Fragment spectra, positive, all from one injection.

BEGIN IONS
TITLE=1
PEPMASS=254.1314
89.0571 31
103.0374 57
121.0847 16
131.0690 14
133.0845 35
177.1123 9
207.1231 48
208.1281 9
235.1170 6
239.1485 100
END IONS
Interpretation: Probably not a sample metabolite as such: magnesium adduct ion, MgC8H21N3O3Na+. Eluted at 1.8 min.

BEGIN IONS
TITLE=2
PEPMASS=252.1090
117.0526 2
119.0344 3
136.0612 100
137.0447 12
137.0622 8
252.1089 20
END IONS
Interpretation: [M+H]+ of C10H13N5O3; best candidate, uncertain: Deoxyadenosine, Nc1ncnc2c1ncn2C1CC(O)C(CO)O1. Eluted at 0.5 min.
Structure candidates for C10H13N5O3 [M+H]+, most likely first: Deoxyadenosine, Nc1ncnc2c1ncn2C1CC(O)C(CO)O1: 60% | 5'-deoxyadenosine, CC1OC(n2cnc3c(N)ncnc32)C(O)C1O: 4% | cordycepin, Nc1ncnc2c1ncn2C1OC(CO)CC1O: 4% | not listed: 32%
Annotated peaks: m/z 136.0612 C5H6N5+ | m/z 137.0447 C5H5N4O+ | m/z 252.1089 precursor

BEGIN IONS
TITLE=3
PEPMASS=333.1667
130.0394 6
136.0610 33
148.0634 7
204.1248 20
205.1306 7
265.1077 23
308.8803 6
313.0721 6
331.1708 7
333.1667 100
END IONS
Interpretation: Losses from the precursor: C5H7NO3 to 204.1248. Small ions: 130.0394 C7H4N3+. No confident formula. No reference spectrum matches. Eluted at 2.6 min.

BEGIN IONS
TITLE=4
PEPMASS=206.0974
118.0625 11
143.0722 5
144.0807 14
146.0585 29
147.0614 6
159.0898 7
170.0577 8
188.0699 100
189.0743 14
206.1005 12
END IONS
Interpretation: Tentative composition C15H12N+. Possibly formed in the source. Much of the strong signal is not assigned to this ion. Eluted at 1.4 min.

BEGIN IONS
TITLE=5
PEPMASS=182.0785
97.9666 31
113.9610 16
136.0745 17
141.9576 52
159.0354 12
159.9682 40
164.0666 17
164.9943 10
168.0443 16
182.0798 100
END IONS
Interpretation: Reads as inorganic or metal-containing ion. A better scan would help confirm this. Eluted at 0.7 min.

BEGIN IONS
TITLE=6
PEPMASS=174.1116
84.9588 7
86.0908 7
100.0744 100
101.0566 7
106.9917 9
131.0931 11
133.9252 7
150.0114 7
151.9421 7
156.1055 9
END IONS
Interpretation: C8H16NO3+; most likely C8H15NO3 as [M+H]+. No structure assigned. Eluted at 1.4 min.

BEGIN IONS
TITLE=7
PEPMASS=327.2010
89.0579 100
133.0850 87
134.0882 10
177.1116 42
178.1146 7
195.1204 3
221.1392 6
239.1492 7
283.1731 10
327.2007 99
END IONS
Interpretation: Tentative composition C14H31O8+. A better scan would help confirm this. Eluted at 2.4 min.
Annotated peaks: m/z 133.0850 C6H13O3+ | m/z 177.1116 C8H17O4+ | m/z 221.1392 C10H21O5+ | m/z 239.1492 C10H23O6+ (C4H8O2 lost) | m/z 283.1731 C12H27O7+ (C2H4O lost) | m/z 327.2007 precursor

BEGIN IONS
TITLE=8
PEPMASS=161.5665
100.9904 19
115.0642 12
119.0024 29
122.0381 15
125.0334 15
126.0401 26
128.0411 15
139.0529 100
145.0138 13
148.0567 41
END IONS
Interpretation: No confident formula. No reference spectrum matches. Eluted at 2.1 min.

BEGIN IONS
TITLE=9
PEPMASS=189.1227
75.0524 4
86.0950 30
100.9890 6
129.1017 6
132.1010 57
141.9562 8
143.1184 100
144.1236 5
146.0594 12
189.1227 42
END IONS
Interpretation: [M+H]+ of C8H16N2O3; probably Gly-Leu, CC(C)CC(NC(=O)CN)C(=O)O or a near isomer. Likely class: Carboxylic acids and derivatives. A better scan would help confirm this. Eluted at 0.9 min.
Structure candidates for C8H16N2O3 [M+H]+, most likely first: Gly-Leu, CC(C)CC(NC(=O)CN)C(=O)O: 71% | Gly-Ile, CCC(C)C(NC(=O)CN)C(=O)O: 3% | not listed: 26%
Annotated peaks: m/z 129.1017 C6H13N2O+ (C2H4O2 lost) | m/z 132.1010 C6H14NO2+ (C2H3NO lost) | m/z 143.1184 C7H15N2O+ (CH2O2 lost) | m/z 189.1227 precursor

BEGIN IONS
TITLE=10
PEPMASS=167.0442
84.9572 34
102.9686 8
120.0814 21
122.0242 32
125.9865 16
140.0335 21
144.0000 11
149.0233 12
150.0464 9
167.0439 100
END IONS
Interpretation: The ion is C7H7N2O3+. A better scan would help confirm this. Eluted at 1.0 min.

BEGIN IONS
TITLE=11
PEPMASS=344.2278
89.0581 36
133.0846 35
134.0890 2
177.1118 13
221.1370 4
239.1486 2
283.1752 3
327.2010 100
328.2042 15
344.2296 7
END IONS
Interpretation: [M+NH4]+ of C14H30O8, probably heptaethylene glycol, OCCOCCOCCOCCOCCOCCOCCO. Likely class: Organooxygen compounds. A better scan would help confirm this. Eluted at 2.3 min.
Structure candidates for C14H30O8 [M+NH4]+, most likely first: heptaethylene glycol, OCCOCCOCCOCCOCCOCCOCCO: 89% | not listed: 11%
Annotated peaks: m/z 177.1118 C8H17O4+ (*CCOCCOCCOCCO) | m/z 327.2010 C14H31O8+ (NH3 lost) | m/z 344.2296 precursor

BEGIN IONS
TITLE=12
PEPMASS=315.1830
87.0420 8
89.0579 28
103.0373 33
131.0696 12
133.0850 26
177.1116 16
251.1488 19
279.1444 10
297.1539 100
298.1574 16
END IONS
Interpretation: Probably not a sample metabolite as such: magnesium adduct ion, MgC15H31O3S+. Eluted at 2.2 min.

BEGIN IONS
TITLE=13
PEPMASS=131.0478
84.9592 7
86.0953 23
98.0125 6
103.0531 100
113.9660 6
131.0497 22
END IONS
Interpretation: Losses from the precursor: CO to 103.0531. No confident formula. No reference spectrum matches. Eluted at 0.7 min.

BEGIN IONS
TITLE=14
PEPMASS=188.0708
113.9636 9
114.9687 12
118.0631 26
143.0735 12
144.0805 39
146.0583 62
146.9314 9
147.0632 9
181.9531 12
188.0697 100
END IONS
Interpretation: The ion is C11H10NO2+. Eluted at 1.5 min.

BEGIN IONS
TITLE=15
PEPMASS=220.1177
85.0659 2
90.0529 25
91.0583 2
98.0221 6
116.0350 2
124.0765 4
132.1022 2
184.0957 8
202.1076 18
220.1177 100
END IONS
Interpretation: The ion is C9H18NO5+. A better scan would help confirm this. Eluted at 0.8 min.

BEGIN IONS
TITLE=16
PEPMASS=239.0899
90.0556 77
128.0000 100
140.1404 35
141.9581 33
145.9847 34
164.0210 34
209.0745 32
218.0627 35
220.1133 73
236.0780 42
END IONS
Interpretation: Small ions: 90.0556 C3H8NO2+. No confident formula. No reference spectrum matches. Eluted at 0.9 min.

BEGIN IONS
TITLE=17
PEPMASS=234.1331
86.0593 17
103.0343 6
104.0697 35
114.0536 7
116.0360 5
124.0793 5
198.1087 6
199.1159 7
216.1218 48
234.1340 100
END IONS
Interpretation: [M+H]+ of C10H19NO5; best candidate, uncertain: Hopantenic acid, CC(C)(CO)C(O)C(=O)NCCCC(=O)O. Eluted at 1.8 min.
Structure candidates for C10H19NO5 [M+H]+, most likely first: Hopantenic acid, CC(C)(CO)C(O)C(=O)NCCCC(=O)O: 57% | Methyl pantothenate, COC(=O)CCNC(=O)C(O)C(C)(C)CO: 4% | not listed: 39%
Annotated peaks: m/z 86.0593 C4H8NO+ | m/z 104.0697 C4H10NO2+ | m/z 216.1218 C10H18NO4+ (H2O lost) | m/z 234.1340 precursor

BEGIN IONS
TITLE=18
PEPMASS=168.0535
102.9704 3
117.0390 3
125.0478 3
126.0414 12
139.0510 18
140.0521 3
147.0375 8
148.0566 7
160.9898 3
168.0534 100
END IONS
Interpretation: Losses from the precursor: HNCO to 125.0478. No confident formula. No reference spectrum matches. Eluted at 2.1 min.

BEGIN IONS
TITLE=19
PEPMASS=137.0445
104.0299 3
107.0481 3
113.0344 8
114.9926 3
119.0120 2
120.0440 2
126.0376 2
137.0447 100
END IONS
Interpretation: Tentative composition C4H9O5+. A better scan would help confirm this. Eluted at 0.5 min.

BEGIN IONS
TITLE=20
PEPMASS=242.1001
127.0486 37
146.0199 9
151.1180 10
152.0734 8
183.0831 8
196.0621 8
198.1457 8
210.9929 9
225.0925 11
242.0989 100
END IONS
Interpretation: The ion is C9H17NNaO5+. Another ion of the same compound would help confirm this. Eluted at 0.8 min.

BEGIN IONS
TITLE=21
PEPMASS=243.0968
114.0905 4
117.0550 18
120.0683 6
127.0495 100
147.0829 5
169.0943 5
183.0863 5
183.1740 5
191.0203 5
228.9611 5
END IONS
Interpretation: C10H15N2O5+; most likely C10H14N2O5 as [M+H]+. No structure assigned. Eluted at 0.7 min.
Structure candidates for C10H14N2O5 [M+H]+, most likely first: Thymidine, Cc1cn(C2CC(O)C(CO)O2)c(=O)[nH]c1=O: 43% | not listed: 57%
Annotated peaks: m/z 114.0905 C6H12NO+ | m/z 117.0550 C5H9O3+ | m/z 127.0495 C5H7N2O2+

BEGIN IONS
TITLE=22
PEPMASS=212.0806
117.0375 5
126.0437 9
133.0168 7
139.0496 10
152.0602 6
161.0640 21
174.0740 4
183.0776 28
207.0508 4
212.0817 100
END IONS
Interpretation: Tentative composition C12H10N3O+. A better scan would help confirm this. Eluted at 2.5 min.

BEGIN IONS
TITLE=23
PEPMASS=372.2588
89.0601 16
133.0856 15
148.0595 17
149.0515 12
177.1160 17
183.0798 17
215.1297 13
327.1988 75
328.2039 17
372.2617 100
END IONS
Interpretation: Losses from the precursor: C2H7N to 327.1988. Small ions: 89.0601 C4H9O2+. No confident formula. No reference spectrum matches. Eluted at 2.3 min.

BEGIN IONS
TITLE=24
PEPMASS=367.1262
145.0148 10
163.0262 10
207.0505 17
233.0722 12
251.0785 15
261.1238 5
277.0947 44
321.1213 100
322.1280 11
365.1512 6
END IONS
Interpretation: C18H18F3N2O3+; most likely C18H17F3N2O3 as [M+H]+. No structure assigned. A better scan would help confirm this. Eluted at 2.1 min.
Structure candidates for C18H17F3N2O3 [M+H]+, most likely first: Ridogrel, O=C(O)CCCCON=C(c1cccnc1)c1cccc(C(F)(F)F)c1: 25% | not listed: 75%
Annotated peaks: m/z 207.0505 C8H8F3NO2+• | m/z 251.0785 C13H10F3N2+ | m/z 261.1238 C14H17N2O3+ | m/z 277.0947 C15H12F3N2+ (C3H6O3 lost) | m/z 321.1213 C17H16F3N2O+ (CH2O2 lost) | m/z 322.1280 C17H17F3N2O+•

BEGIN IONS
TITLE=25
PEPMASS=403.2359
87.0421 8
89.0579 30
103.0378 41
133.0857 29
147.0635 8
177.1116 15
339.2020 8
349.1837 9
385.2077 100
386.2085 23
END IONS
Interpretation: Probably not a sample metabolite as such: magnesium adduct ion, MgC14H36N4O6Na+. Eluted at 2.5 min.

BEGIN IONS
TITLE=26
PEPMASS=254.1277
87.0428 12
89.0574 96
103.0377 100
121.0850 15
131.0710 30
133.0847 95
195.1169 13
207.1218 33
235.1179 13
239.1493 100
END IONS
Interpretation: Small ions: 131.0710 C6H11O3+. No confident formula. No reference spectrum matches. Eluted at 1.8 min.

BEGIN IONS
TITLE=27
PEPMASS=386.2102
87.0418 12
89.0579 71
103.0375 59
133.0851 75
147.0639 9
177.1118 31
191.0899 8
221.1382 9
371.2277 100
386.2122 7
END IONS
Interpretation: Probably not a sample metabolite as such: magnesium adduct ion, MgC13H34N2O9+. Eluted at 2.5 min.

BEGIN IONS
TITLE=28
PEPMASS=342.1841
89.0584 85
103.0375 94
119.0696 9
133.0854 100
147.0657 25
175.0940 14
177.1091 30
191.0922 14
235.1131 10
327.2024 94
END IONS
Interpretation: Probably not a sample metabolite as such: magnesium adduct ion, MgC18H28N3S+. Eluted at 2.4 min.

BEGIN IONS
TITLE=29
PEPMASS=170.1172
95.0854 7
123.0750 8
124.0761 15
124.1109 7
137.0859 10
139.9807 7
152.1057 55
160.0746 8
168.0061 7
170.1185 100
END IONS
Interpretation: C9H16NO2+; most likely C9H15NO2 as [M+H]+. No structure assigned. Eluted at 2.4 min.
Structure candidates for C9H15NO2 [M+H]+, most likely first: 8a-hydroxy-8-methyl-1,2,5,6,7,8-hexahydroindolizin-3-one, CC1CCCN2C(=O)CCC12O: 17% | not listed: 83%
Annotated peaks: m/z 95.0854 C7H11+ (C2H5NO2 lost) | m/z 124.0761 C7H10NO+ (C2H6O lost) | m/z 124.1109 C8H14N+ (CH2O2 lost) | m/z 152.1057 C9H14NO+ (H2O lost) | m/z 170.1185 precursor

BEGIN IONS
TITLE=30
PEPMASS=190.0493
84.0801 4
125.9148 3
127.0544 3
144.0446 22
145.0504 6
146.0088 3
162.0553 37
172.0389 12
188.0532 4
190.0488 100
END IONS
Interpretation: C10H8NO3+; most likely C10H7NO3 as [M+H]+. No structure assigned. A better scan would help confirm this. Eluted at 1.9 min.
Structure candidates for C10H7NO3 [M+H]+, most likely first: Kynurenic acid, O=C(O)c1cc(=O)c2ccccc2[nH]1: 28% | 8-hydroxy-2-quinolinecarboxylic acid, O=C(O)c1ccc2cccc(O)c2n1: 9% | not listed: 63%
Annotated peaks: m/z 144.0446 C9H6NO+ (CH2O2 lost) | m/z 162.0553 C9H8NO2+ (CO lost) | m/z 172.0389 C10H6NO2+ (H2O lost) | m/z 190.0488 precursor

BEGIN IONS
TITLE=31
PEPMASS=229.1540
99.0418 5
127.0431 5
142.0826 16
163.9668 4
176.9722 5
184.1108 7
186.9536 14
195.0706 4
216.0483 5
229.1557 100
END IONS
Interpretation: The ion is C11H21N2O3+. A better scan would help confirm this. Eluted at 0.5 min.

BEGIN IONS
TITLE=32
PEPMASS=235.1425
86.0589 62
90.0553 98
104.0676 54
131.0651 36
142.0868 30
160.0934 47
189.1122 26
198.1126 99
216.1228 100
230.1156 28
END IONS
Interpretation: Small ions: 142.0868 C7H12NO2+, 90.0553 C3H8NO2+, 86.0589 C4H8NO+. No confident formula. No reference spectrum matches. Eluted at 1.9 min.

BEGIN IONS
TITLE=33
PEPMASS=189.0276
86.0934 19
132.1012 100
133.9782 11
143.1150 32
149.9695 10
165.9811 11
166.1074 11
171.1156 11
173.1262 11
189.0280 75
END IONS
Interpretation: Tentative composition C7H6N2NaO3+. Another ion of the same compound would help confirm this. Much of the strong signal is not assigned to this ion. Eluted at 1.0 min.

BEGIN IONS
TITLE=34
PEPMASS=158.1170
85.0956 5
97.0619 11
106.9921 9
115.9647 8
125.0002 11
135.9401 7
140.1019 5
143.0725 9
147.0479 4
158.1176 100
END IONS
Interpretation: The ion is C8H16NO2+. A better scan would help confirm this. Eluted at 2.2 min.

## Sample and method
Sample origin: Homo sapiens
Instrument: maXis impact HD
Study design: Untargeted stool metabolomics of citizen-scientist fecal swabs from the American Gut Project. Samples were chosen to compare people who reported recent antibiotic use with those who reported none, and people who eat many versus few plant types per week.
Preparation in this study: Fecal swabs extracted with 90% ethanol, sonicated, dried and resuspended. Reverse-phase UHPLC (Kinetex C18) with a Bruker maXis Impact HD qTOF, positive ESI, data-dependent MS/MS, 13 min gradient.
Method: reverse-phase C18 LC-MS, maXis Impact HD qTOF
Material: stool (fecal swab)
Extract: 90% ethanol-water
Study: American Gut Phase 1 - Metabolomics
MassIVE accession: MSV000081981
